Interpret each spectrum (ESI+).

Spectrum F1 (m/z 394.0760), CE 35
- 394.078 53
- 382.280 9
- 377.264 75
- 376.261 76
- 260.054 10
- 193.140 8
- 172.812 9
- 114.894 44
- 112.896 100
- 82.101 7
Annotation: Composition C13H17KN5O7+; not identified further. Another ion of the same compound would help confirm this. Some main peaks are unassigned, so the spectrum may be mixed. RT = 4.5 min

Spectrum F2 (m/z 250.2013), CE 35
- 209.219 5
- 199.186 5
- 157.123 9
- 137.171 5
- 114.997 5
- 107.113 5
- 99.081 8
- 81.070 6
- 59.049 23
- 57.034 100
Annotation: Best ion formula, uncertain: C12H28NO4+. Confidence 0.67. RT = 4.5 min.
Candidates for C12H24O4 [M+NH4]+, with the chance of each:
  C=CCOCC(C)OCC(C)OCC(C)O 31%
  2-[2-(2-prop-2-enoxypropoxy)propoxy]propan-1-ol, C=CCOC(C)COC(C)COC(C)CO 5%
  other 64%
Annotated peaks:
  157.123 = C9H17O2+ (C3H11NO2 lost)
  99.081 = C6H11O+
  81.070 = C6H9+
  59.049 = C3H7O+
  57.034 = C3H5O+

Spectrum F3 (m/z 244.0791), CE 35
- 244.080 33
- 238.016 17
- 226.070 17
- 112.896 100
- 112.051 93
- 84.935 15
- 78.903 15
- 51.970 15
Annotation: Composition C8H15NNaO6+; not identified further. Another ion of the same compound would help confirm this. Some main peaks are unassigned, so the spectrum may be mixed. RT = 4.5 min

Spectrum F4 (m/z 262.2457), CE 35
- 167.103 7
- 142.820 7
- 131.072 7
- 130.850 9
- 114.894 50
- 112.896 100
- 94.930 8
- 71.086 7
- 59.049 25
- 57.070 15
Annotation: Composition C15H33O3+; not identified further. The selected precursor is its M+1 isotope peak. The spectrum may be mixed. RT = 4.5 min

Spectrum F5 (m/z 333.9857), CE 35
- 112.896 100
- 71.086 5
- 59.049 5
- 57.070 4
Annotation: Reads as inorganic or metal-containing ion. A better scan would help confirm this. Confidence 0.78. The spectrum may be mixed. RT = 4.5 min

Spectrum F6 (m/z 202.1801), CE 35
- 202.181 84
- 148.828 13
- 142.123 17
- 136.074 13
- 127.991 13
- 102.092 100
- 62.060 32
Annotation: Likely 4-Hydroxy-1-(2-hydroxyethyl)-2,2,6,6-tetramethylpiperidine, CC1(C)CC(O)CC(C)(C)N1CCO (C11H23NO2, [M+H]+). Confidence 0.79. RT = 4.5 min.
Candidates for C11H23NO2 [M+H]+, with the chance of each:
  4-Hydroxy-1-(2-hydroxyethyl)-2,2,6,6-tetramethylpiperidine, CC1(C)CC(O)CC(C)(C)N1CCO 79%
  other 21%
Annotated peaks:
  202.181 = C11H24NO2+ (precursor)
  142.123 = C8H16NO+ (C3H8O lost)
  102.092 = C5H12NO+
  62.060 = C2H8NO+

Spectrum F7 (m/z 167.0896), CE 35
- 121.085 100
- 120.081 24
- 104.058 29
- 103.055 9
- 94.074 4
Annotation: Composition C9H12NO2+; not identified further. The selected precursor is its M+1 isotope peak. RT = 4.5 min

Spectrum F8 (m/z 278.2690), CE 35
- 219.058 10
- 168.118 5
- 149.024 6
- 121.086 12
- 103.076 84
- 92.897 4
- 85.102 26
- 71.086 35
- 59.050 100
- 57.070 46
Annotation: [M+NH4]+ of C15H32O3; a weak lead is 1-[2-(2-methoxyethoxy)ethoxy]decane, CCCCCCCCCCOCCOCCOC or something close to it. Likely class: Organooxygen compounds. Confidence 0.52. RT = 4.5 min.
Candidates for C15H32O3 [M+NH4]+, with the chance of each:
  1-[2-(2-methoxyethoxy)ethoxy]decane, CCCCCCCCCCOCCOCCOC 52%
  2-(1-decoxypropan-2-yloxy)ethanol, CCCCCCCCCCOCC(C)OCCO 4%
  other 44%
Annotated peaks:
  121.086 = C5H13O3+
  103.076 = C5H11O2+
  85.102 = C6H13+
  71.086 = C5H11+
  59.050 = C3H7O+
  57.070 = C4H9+

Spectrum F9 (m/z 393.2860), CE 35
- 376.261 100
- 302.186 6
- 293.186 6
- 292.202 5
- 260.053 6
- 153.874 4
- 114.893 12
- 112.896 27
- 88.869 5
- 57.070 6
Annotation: [M+NH4]+ of C21H33N3O3; best candidate, uncertain: CC(C)(C)C(=O)Nc1cc(NC(=O)C(C)(C)C)cc(NC(=O)C(C)(C)C)c1. Likely class: Benzene and substituted derivatives. A better scan would help confirm this. Confidence 0.55. RT = 4.5 min.
Candidates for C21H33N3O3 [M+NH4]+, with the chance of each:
  CC(C)(C)C(=O)Nc1cc(NC(=O)C(C)(C)C)cc(NC(=O)C(C)(C)C)c1 55%
  other 45%
Annotated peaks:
  376.261 = C21H34N3O3+ (NH3 lost)
  292.202 = C16H26N3O2+
  57.070 = C4H9+

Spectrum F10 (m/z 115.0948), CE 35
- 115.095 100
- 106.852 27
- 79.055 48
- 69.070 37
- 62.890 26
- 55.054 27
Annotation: Composition C6H12NO+; not identified further. The selected precursor is its M+1 isotope peak. Confidence 0.98. The spectrum may be mixed. RT = 4.5 min

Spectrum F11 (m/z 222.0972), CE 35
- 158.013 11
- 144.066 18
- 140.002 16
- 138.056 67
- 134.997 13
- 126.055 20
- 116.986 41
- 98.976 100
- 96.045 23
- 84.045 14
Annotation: Composition C8H16NO6+; not identified further. Some main peaks are unassigned, so the spectrum may be mixed. RT = 4.5 min

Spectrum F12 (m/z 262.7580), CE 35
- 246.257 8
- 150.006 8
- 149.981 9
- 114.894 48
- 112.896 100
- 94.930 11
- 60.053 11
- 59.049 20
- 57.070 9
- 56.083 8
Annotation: No formula scored well. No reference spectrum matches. The spectrum may be mixed. RT = 4.5 min

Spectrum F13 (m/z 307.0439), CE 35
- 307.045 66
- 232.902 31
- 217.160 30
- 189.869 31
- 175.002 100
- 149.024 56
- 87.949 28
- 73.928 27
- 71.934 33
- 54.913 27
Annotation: Composition C10H12KN4O5+; not identified further. Another ion of the same compound would help confirm this. Some main peaks are unassigned, so the spectrum may be mixed. RT = 4.6 min

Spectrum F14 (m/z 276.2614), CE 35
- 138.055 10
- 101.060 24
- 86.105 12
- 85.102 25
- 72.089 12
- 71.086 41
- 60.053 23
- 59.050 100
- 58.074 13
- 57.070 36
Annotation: Likely formula C16H34O3 ([M+H]+, ion C16H35O3+). The selected precursor is its M+1 isotope peak. Confidence 0.91. RT = 4.6 min

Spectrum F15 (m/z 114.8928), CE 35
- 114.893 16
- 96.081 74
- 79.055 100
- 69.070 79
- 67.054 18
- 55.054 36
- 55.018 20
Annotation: No formula scored well. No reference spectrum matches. The spectrum may be mixed. RT = 4.6 min

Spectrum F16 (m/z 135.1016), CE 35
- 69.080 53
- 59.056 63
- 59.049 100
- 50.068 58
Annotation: Likely formula C6H14O3 ([M+H]+, ion C6H15O3+). Some main peaks are unassigned, so the spectrum may be mixed. RT = 4.6 min

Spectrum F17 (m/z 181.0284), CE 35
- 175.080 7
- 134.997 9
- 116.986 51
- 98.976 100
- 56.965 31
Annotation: Reads as inorganic or metal-containing ion. Confidence 0.80. RT = 4.6 min

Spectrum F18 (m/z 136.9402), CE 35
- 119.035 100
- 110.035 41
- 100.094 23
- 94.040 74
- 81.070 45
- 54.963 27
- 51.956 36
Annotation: No formula scored well. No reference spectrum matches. The spectrum may be mixed. RT = 4.6 min

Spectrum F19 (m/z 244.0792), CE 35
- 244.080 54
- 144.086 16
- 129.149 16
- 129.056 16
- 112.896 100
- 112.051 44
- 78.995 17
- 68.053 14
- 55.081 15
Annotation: Composition C8H15NNaO6+; not identified further. Another ion of the same compound would help confirm this. Some main peaks are unassigned, so the spectrum may be mixed. RT = 4.6 min

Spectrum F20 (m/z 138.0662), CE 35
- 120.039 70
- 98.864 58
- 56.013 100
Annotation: Composition C6H8N3O+; not identified further. RT = 4.6 min

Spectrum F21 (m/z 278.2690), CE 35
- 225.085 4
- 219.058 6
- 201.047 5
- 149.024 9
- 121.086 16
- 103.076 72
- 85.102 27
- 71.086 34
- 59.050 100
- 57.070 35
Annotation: [M+NH4]+ of C15H32O3; a weak lead is 1-[2-(2-methoxyethoxy)ethoxy]decane, CCCCCCCCCCOCCOCCOC or something close to it. Confidence 0.52. RT = 4.6 min.
Candidates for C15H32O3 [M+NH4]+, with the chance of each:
  1-[2-(2-methoxyethoxy)ethoxy]decane, CCCCCCCCCCOCCOCCOC 52%
  2-(1-decoxypropan-2-yloxy)ethanol, CCCCCCCCCCOCC(C)OCCO 4%
  other 44%
Annotated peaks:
  121.086 = C5H13O3+
  103.076 = C5H11O2+
  85.102 = C6H13+
  71.086 = C5H11+
  59.050 = C3H7O+
  57.070 = C4H9+

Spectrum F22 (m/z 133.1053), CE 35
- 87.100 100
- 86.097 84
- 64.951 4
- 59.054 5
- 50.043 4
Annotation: Composition C6H14NO2+; not identified further. The selected precursor is its M+1 isotope peak. RT = 4.6 min

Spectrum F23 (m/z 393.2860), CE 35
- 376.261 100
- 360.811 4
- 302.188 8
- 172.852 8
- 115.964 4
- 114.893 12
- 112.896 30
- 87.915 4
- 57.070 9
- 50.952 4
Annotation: [M+NH4]+ of C21H33N3O3; best candidate, uncertain: CC(C)(C)C(=O)Nc1cc(NC(=O)C(C)(C)C)cc(NC(=O)C(C)(C)C)c1. A better scan would help confirm this. Confidence 0.55. RT = 4.6 min.
Candidates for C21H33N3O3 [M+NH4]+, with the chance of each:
  CC(C)(C)C(=O)Nc1cc(NC(=O)C(C)(C)C)cc(NC(=O)C(C)(C)C)c1 55%
  other 45%
Annotated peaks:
  376.261 = C21H34N3O3+ (NH3 lost)
  57.070 = C4H9+

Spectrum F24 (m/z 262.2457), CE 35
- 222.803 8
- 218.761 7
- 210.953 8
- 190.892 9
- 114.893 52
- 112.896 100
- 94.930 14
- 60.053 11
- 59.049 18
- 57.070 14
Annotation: Composition C15H33O3+; not identified further. The selected precursor is its M+1 isotope peak. The spectrum may be mixed. RT = 4.6 min

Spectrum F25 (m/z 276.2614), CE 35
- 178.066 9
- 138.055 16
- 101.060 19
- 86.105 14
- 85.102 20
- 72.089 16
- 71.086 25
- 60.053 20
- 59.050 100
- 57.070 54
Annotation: Likely formula C16H34O3 ([M+H]+, ion C16H35O3+). The selected precursor is its M+1 isotope peak. Confidence 0.90. RT = 4.7 min

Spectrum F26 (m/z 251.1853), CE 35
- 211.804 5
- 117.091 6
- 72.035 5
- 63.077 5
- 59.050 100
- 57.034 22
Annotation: [M+H]+ of C12H26O5; a weak lead is Tetrapropylene glycol, CC(O)COC(C)COC(C)COC(C)CO or something close to it. Confidence 0.51. RT = 4.7 min.
Candidates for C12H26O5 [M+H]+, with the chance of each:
  Tetrapropylene glycol, CC(O)COC(C)COC(C)COC(C)CO 38%
  CC(O)COCC(C)OC(C)COCC(C)O 7%
  1-[2-[2-(2-hydroxypropoxy)propoxy]propoxy]propan-2-ol, CC(O)COCC(C)OCC(C)OCC(C)O 6%
  3-[3-[3-(3-hydroxypropoxy)propoxy]propoxy]propan-1-ol, OCCCOCCCOCCCOCCCO 4%
  other 45%
Annotated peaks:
  117.091 = C6H13O2+
  59.050 = C3H7O+
  57.034 = C3H5O+

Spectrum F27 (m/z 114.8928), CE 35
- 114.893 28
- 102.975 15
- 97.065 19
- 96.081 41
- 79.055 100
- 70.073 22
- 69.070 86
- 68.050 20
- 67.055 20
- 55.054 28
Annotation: No formula scored well. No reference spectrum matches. RT = 4.7 min

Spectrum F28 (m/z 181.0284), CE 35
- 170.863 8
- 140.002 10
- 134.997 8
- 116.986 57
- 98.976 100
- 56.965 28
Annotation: Reads as inorganic or metal-containing ion. Confidence 0.80. RT = 4.7 min

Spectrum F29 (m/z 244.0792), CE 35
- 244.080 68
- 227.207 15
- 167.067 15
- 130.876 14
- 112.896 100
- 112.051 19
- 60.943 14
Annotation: Composition C8H15NNaO6+; not identified further. Another ion of the same compound would help confirm this. Some main peaks are unassigned, so the spectrum may be mixed. RT = 4.7 min

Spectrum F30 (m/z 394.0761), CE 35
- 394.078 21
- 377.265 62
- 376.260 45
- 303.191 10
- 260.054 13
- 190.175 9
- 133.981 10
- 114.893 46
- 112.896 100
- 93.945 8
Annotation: Composition C13H17KN5O7+; not identified further. Another ion of the same compound would help confirm this. Some main peaks are unassigned, so the spectrum may be mixed. RT = 4.7 min

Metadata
Sample origin: Vibrio cholerae
Acquired on: Thermo Fusion Orbitrap
Strain: N16961 background
Material: bacterial cells
Method: hilic pos
Sample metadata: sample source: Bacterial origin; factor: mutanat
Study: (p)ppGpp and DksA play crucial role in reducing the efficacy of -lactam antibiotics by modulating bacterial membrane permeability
